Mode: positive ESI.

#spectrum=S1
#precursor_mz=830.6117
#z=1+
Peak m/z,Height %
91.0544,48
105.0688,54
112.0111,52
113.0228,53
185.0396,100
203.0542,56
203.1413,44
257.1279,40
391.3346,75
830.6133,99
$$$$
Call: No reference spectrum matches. No formula scored well. By mass alone: 113.0228 C5H5O3+, 91.0544 C7H7+. Retention 11.2 min.

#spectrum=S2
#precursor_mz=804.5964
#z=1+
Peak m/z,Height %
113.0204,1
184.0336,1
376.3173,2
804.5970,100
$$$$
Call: Best ion formula, uncertain: C45H83NNaO9+. Another ion of the same compound would help confirm this. Retention 11.1 min.

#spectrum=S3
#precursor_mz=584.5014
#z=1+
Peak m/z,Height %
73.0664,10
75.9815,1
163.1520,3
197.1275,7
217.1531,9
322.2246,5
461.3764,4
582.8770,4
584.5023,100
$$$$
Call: Best ion formula, uncertain: C36H67NNaO3+. Another ion of the same compound would help confirm this. Retention 11.2 min.

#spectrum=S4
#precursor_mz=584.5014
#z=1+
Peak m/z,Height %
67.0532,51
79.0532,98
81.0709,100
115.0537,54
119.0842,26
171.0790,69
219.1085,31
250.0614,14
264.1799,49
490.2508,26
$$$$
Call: Best ion formula, uncertain: C36H67NNaO3+. Another ion of the same compound would help confirm this. Retention 11.1 min.

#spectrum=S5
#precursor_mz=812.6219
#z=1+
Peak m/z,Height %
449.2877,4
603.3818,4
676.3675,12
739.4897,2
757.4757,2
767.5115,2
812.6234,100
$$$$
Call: Best ion formula, uncertain: C44H87NNaO10+. This scan alone may not settle the call. Retention 11.2 min.

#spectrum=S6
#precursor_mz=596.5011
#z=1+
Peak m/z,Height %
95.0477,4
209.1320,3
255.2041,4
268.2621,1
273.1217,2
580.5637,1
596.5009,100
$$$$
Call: Best ion formula, uncertain: C37H67NNaO3+. Another ion of the same compound would help confirm this. Retention 11.0 min.

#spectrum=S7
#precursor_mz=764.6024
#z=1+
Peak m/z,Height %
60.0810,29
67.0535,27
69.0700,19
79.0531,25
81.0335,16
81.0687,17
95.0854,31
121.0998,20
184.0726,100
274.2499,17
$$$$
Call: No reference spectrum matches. No formula scored well. By mass alone: 95.0854 C7H11+, 81.0335 C5H5O+, 69.0700 C5H9+, 67.0535 C5H7+, 60.0810 C3H10N+. Retention 11.0 min.

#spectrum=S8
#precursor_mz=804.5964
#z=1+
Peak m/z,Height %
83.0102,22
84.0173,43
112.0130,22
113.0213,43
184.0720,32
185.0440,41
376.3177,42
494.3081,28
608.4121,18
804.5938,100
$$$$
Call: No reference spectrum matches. No formula scored well. Retention 11.2 min.

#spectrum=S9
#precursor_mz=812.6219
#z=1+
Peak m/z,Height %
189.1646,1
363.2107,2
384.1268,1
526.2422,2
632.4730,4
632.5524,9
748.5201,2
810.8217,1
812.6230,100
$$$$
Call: Best ion formula, uncertain: C44H87NNaO10+. This scan alone may not settle the call. Retention 11.2 min.

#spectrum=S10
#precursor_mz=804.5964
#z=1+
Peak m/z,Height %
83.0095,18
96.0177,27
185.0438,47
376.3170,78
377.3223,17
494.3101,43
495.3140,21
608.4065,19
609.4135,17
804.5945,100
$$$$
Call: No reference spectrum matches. No formula scored well. Retention 11.2 min.

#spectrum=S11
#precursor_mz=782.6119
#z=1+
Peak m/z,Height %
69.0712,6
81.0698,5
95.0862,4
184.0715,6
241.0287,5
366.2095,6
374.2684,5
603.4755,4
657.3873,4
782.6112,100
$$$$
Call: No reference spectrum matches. No formula scored well. By mass alone: 95.0862 C7H11+, 81.0698 C6H9+. Retention 11.1 min.

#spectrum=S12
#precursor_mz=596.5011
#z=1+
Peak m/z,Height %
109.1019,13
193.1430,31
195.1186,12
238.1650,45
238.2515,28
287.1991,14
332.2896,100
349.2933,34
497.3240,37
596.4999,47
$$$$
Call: Best ion formula, uncertain: C37H67NNaO3+. Another ion of the same compound would help confirm this. Retention 11.0 min.

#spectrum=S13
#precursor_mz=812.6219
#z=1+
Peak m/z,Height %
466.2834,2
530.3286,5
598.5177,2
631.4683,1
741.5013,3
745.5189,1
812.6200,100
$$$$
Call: Best ion formula, uncertain: C44H87NNaO10+. This scan alone may not settle the call. Retention 11.2 min.

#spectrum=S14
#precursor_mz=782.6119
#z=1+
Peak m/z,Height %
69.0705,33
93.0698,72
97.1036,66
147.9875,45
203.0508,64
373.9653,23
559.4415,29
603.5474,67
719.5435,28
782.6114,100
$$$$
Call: Assigned ions: 147.9875 C3H2NO6+, 93.0698 C7H9+. A weak lead: HexCer 37:0;O3, C43H85NO9, [M+Na]+. Retention 11.1 min.

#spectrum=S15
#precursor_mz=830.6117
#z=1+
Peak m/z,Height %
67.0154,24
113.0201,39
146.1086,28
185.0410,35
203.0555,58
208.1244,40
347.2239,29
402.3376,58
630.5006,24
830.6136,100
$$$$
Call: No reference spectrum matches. No formula scored well. Retention 11.1 min.

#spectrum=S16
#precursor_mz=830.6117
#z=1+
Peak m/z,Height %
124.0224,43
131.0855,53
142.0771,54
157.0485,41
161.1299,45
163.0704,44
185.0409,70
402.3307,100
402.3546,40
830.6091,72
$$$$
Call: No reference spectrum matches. No formula scored well. By mass alone: 131.0855 C10H11+. Retention 11.2 min.

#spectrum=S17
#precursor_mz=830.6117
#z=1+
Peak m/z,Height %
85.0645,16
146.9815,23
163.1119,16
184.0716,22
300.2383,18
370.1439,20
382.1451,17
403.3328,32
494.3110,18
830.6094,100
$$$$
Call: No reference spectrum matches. No formula scored well. By mass alone: 163.1119 C11H15O+. Retention 11.1 min.

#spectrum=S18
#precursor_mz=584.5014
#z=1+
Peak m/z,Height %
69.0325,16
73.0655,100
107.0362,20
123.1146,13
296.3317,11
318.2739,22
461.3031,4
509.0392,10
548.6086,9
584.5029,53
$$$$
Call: A weak lead: Cer 36:3;O2, C36H67NO3, [M+Na]+. Another ion of the same compound would help confirm this. Retention 11.2 min.

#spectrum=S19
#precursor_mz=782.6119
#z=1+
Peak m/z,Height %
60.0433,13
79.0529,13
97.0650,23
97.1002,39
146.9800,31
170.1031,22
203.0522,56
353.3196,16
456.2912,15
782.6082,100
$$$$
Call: Assigned ions: 203.0522 C6H12NaO6+, 97.1002 C7H13+, 97.0650 C6H9O+. Best ion formula, uncertain: C43H85NNaO9+. Retention 11.1 min.

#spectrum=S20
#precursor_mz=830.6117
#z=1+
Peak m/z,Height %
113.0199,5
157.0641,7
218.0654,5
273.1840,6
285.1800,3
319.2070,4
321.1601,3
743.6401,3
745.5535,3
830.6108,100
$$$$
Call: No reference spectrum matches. No formula scored well. Retention 11.1 min.

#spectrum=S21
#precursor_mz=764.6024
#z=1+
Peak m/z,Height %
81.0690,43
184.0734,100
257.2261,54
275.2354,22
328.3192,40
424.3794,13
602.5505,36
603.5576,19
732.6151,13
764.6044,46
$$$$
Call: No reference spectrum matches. No formula scored well. Losses from the precursor: C6H10O5 to 602.5505. By mass alone: 81.0690 C6H9+. Retention 11.0 min.

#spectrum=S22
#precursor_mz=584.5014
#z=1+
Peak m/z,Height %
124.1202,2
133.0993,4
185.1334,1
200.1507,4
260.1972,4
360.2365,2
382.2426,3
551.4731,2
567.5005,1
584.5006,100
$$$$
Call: Best ion formula, uncertain: C36H67NNaO3+. Another ion of the same compound would help confirm this. Retention 11.1 min.

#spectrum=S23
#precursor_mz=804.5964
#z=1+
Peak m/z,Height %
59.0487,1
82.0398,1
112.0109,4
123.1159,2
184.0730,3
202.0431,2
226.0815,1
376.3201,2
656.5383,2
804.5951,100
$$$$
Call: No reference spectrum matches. No formula scored well. By mass alone: 123.1159 C9H15+, 82.0398 C3H4N3+, 59.0487 C3H7O+. Retention 11.2 min.

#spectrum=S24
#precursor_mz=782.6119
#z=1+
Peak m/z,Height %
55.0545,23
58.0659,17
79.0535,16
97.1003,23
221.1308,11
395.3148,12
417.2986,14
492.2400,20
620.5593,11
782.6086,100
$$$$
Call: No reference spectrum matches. No formula scored well. Losses from the precursor: C6H10O5 to 620.5593. By mass alone: 97.1003 C7H13+, 79.0535 C6H7+, 58.0659 C3H8N+, 55.0545 C4H7+. Retention 11.1 min.

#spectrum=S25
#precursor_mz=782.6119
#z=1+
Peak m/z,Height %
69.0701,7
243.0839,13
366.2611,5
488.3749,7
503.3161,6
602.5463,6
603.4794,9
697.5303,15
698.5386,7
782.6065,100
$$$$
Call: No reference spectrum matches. No formula scored well. Losses from the precursor: C6H12O6 to 602.5463. By mass alone: 69.0701 C5H9+. Retention 11.1 min.

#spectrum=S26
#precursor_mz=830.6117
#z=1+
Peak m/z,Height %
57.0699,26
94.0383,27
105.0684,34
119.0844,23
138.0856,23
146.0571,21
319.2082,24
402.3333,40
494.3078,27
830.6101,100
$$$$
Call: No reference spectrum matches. No formula scored well. By mass alone: 57.0699 C4H9+. Retention 11.1 min.

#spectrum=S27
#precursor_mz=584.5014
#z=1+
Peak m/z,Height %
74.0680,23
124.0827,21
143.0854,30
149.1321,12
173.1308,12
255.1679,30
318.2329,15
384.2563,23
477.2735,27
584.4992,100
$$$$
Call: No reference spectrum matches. No formula scored well. By mass alone: 149.1321 C11H17+, 143.0854 C11H11+. Retention 11.2 min.

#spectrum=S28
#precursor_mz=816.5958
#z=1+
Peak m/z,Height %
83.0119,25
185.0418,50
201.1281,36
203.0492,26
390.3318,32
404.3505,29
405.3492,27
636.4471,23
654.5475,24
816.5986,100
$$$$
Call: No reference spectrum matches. No formula scored well. By mass alone: 83.0119 C4H3O2+. Retention 11.0 min.

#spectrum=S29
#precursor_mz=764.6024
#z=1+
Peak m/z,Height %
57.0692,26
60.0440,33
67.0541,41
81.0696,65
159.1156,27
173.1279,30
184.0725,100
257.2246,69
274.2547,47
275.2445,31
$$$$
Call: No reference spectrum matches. No formula scored well. By mass alone: 81.0696 C6H9+, 67.0541 C5H7+, 60.0440 C2H6NO+, 57.0692 C4H9+. Retention 11.0 min.

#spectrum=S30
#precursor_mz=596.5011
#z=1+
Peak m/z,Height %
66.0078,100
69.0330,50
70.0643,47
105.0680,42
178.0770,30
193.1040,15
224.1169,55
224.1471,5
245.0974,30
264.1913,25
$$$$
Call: A weak lead: Cer 37:4;O2, C37H67NO3, [M+Na]+. Another ion of the same compound would help confirm this. Retention 11.0 min.

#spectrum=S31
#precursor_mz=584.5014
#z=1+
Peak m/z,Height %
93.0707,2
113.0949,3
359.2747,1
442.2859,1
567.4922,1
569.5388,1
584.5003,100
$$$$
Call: Best ion formula, uncertain: C36H67NNaO3+. Another ion of the same compound would help confirm this. Retention 11.2 min.

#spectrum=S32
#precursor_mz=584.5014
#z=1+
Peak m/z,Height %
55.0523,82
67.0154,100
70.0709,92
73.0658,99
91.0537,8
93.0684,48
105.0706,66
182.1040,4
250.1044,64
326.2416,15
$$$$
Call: Best ion formula, uncertain: C36H67NNaO3+. Another ion of the same compound would help confirm this. Retention 11.2 min.

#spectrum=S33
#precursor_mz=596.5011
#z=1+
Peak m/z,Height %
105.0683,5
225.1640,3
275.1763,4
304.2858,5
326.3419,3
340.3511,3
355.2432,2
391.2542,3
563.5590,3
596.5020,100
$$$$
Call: A weak lead: Cer 37:4;O2, C37H67NO3, [M+Na]+. Another ion of the same compound would help confirm this. Retention 11.1 min.

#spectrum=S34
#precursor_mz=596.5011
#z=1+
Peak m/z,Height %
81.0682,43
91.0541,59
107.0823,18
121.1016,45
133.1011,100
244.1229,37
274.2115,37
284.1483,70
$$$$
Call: A weak lead: Cer 37:4;O2, C37H67NO3, [M+Na]+. Another ion of the same compound would help confirm this. Retention 11.2 min.

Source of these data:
Source: Tunicata
Instrument: 6545 Q-TOF LC/MS
Preparation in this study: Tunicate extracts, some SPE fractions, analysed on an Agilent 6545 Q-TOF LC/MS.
Method: Agilent 6545 Q-TOF LC/MS
Material: tunicate
Data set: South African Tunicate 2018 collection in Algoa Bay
